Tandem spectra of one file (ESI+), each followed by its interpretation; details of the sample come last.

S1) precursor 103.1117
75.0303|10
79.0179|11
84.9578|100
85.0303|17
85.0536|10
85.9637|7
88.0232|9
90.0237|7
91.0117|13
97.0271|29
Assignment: Ion formula C6H15O+; adduct and structure open. This scan alone may not settle the call. Some main peaks are unassigned, so the spectrum may be mixed. Eluted at 2.0 min.

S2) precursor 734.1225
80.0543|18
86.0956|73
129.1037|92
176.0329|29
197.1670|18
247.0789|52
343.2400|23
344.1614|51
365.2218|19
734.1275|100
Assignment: No formula scored well. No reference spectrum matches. Eluted at 6.4 min.

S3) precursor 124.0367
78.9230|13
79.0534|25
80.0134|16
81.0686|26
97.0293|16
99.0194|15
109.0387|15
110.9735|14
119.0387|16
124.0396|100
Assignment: By mass alone: 80.0134 C4H2NO+. No formula scored well. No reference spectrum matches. Eluted at 3.7 min.

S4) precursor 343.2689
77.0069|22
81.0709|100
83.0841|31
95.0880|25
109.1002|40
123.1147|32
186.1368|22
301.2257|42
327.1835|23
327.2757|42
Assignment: Tentative composition C20H39O2S+. This scan alone may not settle the call. Some main peaks are unassigned, so the spectrum may be mixed. Eluted at 5.6 min.

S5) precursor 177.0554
116.9403|8
120.0553|10
128.9509|6
133.0616|11
136.1118|11
148.0810|15
149.0239|100 C8H5O3+ (C2H4 lost)
155.9742|7
160.0756|14
167.0052|7
Assignment: Tentative composition C10H9O3+. Confidence 0.64. Eluted at 4.1 min.
Structure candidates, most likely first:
Monoethyl phthalate, CCOC(=O)c1ccccc1C(=O)O as [M+H-H2O]+ (0.16)
1a-methyl-7aH-oxireno[2,3-b]chromen-7-one, CC12Oc3ccccc3C(=O)C1O2 as [M+H]+ (0.05)
4-(1,3-dioxol-2-yl)benzaldehyde, O=Cc1ccc(C2OC=CO2)cc1 as [M+H]+ (0.03)
none of these (0.76)

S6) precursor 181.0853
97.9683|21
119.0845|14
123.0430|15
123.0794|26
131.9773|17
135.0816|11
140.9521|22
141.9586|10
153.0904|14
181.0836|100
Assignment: Mass differences fit CO to 153.0904. By mass alone: 135.0816 C9H11O+. No formula scored well. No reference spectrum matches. Eluted at 5.8 min.

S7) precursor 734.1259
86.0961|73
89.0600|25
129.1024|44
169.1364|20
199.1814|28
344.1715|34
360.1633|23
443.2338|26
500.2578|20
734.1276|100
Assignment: By mass alone: 89.0600 C4H9O2+, 86.0961 C5H12N+. Possible markers: 89.0600 (polyethylene glycol unit), 86.0961 (leucine or isoleucine immonium). No formula scored well. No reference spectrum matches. Eluted at 6.9 min.

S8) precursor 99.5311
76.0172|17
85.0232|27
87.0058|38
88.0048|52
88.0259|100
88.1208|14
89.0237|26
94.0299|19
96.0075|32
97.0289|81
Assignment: No formula scored well. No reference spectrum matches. Eluted at 3.6 min.

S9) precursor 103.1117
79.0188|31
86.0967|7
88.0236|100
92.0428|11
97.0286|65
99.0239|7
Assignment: Likely formula C6H14O ([M+H]+, ion C6H15O+). Some main peaks are unassigned, so the spectrum may be mixed. Eluted at 3.8 min.

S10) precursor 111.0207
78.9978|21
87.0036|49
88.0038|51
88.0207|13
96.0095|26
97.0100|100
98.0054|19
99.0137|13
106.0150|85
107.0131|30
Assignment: No formula scored well. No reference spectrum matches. Eluted at 5.6 min.

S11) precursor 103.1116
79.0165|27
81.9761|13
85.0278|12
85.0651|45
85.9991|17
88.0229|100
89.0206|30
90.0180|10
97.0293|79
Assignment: Tentative composition C6H15O+. The call may need more than this one scan. Some main peaks are unassigned, so the spectrum may be mixed. Eluted at 4.4 min.

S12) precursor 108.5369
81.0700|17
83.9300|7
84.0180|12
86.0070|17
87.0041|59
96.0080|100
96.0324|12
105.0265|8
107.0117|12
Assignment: No formula scored well. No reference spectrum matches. Eluted at 4.1 min.

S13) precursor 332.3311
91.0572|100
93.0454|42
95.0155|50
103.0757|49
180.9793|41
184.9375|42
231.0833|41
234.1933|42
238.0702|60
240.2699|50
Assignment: By mass alone: 103.0757 C5H11O2+, 93.0454 C5H5N2+. No formula scored well. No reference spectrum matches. Eluted at 5.6 min.

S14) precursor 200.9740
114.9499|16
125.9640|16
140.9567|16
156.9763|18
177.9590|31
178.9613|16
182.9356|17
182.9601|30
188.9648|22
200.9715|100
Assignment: Reads as inorganic or metal-containing ion. Confidence 0.65. Eluted at 7.5 min.

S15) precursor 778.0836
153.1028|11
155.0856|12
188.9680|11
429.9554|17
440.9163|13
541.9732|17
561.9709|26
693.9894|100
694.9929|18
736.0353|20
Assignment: Mass differences fit C3H6 to 736.0353. By mass alone: 155.0856 C12H11+, 153.1028 C8H13N2O+. No formula scored well. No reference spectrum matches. Eluted at 4.2 min.

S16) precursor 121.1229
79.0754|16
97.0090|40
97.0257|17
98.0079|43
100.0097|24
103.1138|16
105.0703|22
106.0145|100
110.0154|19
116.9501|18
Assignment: Mass differences fit C3H6 to 79.0754. No formula scored well. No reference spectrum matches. Eluted at 6.9 min.

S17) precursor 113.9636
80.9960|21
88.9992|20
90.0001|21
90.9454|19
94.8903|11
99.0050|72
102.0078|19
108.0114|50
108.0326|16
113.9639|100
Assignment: Reads as inorganic or metal-containing ion. This scan alone may not settle the call. Confidence 0.72. Eluted at 5.9 min.

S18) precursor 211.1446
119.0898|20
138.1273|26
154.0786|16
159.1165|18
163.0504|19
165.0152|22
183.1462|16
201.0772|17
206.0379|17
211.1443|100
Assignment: Likely formula C11H18N2O2 ([M+H]+, ion C11H19N2O2+). Some main peaks are unassigned, so the spectrum may be mixed. Eluted at 3.8 min.

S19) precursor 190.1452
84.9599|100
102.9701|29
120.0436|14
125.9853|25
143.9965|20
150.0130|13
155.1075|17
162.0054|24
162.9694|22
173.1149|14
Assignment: Mass differences fit H2O + NH3 to 155.1075. No formula scored well. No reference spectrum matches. Eluted at 2.1 min.

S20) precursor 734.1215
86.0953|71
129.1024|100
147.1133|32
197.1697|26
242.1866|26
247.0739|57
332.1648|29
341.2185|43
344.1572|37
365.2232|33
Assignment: By mass alone: 147.1133 C6H15N2O2+. No formula scored well. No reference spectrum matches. Eluted at 5.8 min.

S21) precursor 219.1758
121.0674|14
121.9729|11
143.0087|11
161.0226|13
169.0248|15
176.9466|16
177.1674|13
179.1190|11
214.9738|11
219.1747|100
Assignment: Tentative composition C15H23O+. This scan alone may not settle the call. Some main peaks are unassigned, so the spectrum may be mixed. Eluted at 5.5 min.

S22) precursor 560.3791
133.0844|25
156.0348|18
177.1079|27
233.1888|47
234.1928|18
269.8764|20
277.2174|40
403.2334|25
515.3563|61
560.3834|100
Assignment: Mass differences fit CH3NO to 515.3563. No formula scored well. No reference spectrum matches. Eluted at 6.0 min.

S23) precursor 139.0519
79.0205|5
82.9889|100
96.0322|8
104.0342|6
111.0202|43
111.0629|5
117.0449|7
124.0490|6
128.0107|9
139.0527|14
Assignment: Mass differences fit C2H4 to 111.0202, C4H8 to 82.9889. Tentative formulas, best first: C4H12O3P+ (34% of fragment height). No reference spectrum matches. Eluted at 2.8 min.

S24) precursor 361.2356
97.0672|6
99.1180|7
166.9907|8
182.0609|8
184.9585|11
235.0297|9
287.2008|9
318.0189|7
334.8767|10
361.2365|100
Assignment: By mass alone: 99.1180 C7H15+. No formula scored well. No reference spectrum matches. Eluted at 5.4 min.

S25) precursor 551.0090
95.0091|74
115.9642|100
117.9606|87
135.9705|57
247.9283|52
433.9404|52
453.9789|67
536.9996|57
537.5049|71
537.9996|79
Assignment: Reads as inorganic or metal-containing ion. Confidence 0.65. Eluted at 7.8 min.

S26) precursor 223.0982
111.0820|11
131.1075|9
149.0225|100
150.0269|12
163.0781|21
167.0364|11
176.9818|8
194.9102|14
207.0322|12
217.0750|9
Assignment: Tentative composition C12H15O4+. This scan alone may not settle the call. Eluted at 3.7 min.

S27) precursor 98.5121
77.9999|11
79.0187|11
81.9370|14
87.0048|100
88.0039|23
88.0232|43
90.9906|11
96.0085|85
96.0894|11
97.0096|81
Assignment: No formula scored well. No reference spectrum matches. Eluted at 4.9 min.

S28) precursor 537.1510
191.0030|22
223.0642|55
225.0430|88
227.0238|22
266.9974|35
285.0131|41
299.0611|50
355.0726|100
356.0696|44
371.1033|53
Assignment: Reads as siloxane background ion. Confidence 0.95. Eluted at 7.3 min.

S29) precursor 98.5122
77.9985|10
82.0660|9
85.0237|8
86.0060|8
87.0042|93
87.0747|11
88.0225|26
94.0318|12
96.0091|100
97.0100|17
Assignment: No formula scored well. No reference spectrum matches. Eluted at 3.3 min.

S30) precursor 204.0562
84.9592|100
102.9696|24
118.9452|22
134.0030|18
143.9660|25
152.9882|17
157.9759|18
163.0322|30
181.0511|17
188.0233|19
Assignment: No formula scored well. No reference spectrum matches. Eluted at 2.3 min.

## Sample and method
Acquired on: maXis
Sample: run type: blank
Project: CMI - UVA Fecal Metabolomics Rotavirus Dataset
